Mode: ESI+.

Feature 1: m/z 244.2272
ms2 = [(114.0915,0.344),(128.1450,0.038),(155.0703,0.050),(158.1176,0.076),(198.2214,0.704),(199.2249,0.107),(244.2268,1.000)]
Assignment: Neutral losses: CH2O2 to 198.2214. Ion C14H30NO2+, likely [M+H]+ of C14H29NO2; structure open. A better scan would help confirm this. (p = 0.86). Elutes at 3.4 min.

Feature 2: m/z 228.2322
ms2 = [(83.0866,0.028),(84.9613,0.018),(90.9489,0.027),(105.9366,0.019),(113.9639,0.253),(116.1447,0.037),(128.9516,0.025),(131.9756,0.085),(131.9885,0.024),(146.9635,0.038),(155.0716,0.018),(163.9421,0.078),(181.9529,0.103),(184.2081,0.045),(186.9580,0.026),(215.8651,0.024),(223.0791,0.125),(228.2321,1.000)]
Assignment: Best ion formula, uncertain: C14H30NO+. A better scan would help confirm this. Elutes at 3.4 min.

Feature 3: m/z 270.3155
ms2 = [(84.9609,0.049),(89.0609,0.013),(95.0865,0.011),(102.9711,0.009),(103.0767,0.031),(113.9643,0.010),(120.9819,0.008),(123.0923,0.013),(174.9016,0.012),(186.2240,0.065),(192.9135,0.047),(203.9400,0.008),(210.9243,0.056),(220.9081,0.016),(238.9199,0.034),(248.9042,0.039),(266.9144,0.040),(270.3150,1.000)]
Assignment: Best ion formula, uncertain: C18H40N+. A better scan would help confirm this. Elutes at 3.4 min.

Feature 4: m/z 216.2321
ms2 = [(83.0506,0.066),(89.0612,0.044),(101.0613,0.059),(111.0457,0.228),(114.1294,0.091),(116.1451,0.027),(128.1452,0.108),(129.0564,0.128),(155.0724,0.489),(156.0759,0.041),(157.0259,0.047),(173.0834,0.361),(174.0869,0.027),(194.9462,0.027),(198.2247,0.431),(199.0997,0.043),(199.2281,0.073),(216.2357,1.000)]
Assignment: By mass alone: 128.1452 C8H18N+, 116.1451 C7H18N+, 114.1294 C7H16N+. Formula: undetermined. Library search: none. Elutes at 3.4 min.

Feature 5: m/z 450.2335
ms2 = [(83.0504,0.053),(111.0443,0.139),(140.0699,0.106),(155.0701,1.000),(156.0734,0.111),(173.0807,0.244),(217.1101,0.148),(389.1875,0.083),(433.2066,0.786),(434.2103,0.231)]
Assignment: Neutral losses: NH3 to 433.2066. Assigned ions: 433.2066 C20H33O10+, 173.0807 C8H13O4+, 155.0701 C8H11O3+, 111.0443 C6H7O2+, 83.0504 C5H7O+. [M+NH4]+ of C20H32O10, probably 1,4,7,14,17,20-hexaoxacyclohexacosane-8,13,21,26-tetrone, O=C1CCCCC(=O)OCCOCCOC(=O)CCCCC(=O)OCCOCCO1. (p = 0.73). Elutes at 3.4 min.
Candidates for C20H32O10 [M+NH4]+, with the chance of each: 0.73 1,4,7,14,17,20-hexaoxacyclohexacosane-8,13,21,26-tetrone, O=C1CCCCC(=O)OCCOCCOC(=O)CCCCC(=O)OCCOCCO1; 0.27 something else

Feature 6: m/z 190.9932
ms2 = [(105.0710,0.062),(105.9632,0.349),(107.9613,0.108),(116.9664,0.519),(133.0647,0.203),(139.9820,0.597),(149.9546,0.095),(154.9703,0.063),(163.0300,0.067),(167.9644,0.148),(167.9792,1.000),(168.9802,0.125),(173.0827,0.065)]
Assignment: Reads as inorganic or metal-containing ion. (p = 0.80). Elutes at 3.4 min.

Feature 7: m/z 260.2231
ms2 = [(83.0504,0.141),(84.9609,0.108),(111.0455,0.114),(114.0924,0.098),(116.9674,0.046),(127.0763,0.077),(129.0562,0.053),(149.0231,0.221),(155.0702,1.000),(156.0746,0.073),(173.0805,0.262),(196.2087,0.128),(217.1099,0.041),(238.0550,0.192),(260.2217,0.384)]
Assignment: Neutral losses: CH2O2 + H2O to 196.2087. Best ion formula, uncertain: C14H30NO3+. A better scan would help confirm this. Some main peaks are unassigned, so the spectrum may be mixed. Elutes at 3.4 min.

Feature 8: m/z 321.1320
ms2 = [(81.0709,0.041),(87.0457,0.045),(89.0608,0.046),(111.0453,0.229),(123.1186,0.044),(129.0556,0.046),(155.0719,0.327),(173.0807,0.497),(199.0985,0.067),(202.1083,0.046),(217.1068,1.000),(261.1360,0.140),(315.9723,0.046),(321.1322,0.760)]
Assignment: Tentative formulas, best first: C17H21O6+ (88% of fragment height); C15H22NaO6+ (88% of fragment height). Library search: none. Elutes at 3.5 min.

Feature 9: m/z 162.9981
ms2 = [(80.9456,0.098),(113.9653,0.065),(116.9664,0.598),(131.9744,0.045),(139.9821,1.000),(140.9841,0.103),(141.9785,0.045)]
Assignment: Reads as inorganic or metal-containing ion. (p = 0.80). Elutes at 3.5 min.

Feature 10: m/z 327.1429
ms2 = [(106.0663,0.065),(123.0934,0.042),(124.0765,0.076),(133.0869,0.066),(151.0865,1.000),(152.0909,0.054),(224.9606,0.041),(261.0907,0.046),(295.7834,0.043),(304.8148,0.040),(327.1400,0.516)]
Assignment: Ion formula C14H24NaO7+; adduct and structure open. This ion alone may not settle the call. Some main peaks are unassigned, so the spectrum may be mixed. Elutes at 3.5 min.

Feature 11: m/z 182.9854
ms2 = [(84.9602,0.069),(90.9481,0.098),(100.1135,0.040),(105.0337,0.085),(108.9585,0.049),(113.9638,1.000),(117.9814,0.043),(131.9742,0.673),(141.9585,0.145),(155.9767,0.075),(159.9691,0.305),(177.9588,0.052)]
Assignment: Reads as inorganic or metal-containing ion. (p = 0.80). Elutes at 3.6 min.

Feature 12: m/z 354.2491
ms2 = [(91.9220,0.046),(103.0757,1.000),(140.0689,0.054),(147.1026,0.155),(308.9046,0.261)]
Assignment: Ion C16H36NO7+, likely [M+NH4]+ of C16H32O7; structure open. A better scan would help confirm this. (p = 0.77). Elutes at 3.6 min.

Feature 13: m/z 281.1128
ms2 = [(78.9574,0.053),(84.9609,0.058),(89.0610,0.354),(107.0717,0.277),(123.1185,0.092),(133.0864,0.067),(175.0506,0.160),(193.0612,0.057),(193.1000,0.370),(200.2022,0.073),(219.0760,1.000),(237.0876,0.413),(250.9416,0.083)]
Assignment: By mass alone: 123.1185 C9H15+, 89.0610 C4H9O2+. Often a marker: 89.0610 (polyethylene glycol unit); isomers are possible. Formula: undetermined. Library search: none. Elutes at 3.6 min.

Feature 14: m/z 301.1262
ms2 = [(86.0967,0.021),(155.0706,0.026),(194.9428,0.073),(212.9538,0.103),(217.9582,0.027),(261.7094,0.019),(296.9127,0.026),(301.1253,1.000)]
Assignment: Neutral losses: C6H10O4 to 155.0706. By mass alone: 86.0967 C5H12N+. Often a marker: 86.0967 (leucine or isoleucine immonium); isomers are possible. Formula: undetermined. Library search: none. Elutes at 3.6 min.

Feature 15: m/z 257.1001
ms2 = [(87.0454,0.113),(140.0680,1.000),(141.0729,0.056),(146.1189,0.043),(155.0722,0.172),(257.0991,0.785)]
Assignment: Ion formula C10H18NaO6+; adduct and structure open. This ion alone may not settle the call. Elutes at 3.6 min.

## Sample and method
Organism: Homo sapiens
Instrument: Q Exactive
Preparation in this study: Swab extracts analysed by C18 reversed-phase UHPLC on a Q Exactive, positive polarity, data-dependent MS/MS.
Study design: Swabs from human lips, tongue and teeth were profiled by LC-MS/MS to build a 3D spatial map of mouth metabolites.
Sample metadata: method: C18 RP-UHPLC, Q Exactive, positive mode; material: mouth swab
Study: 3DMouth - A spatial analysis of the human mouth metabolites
Tags: Human, Swab, Mouth, Teeth
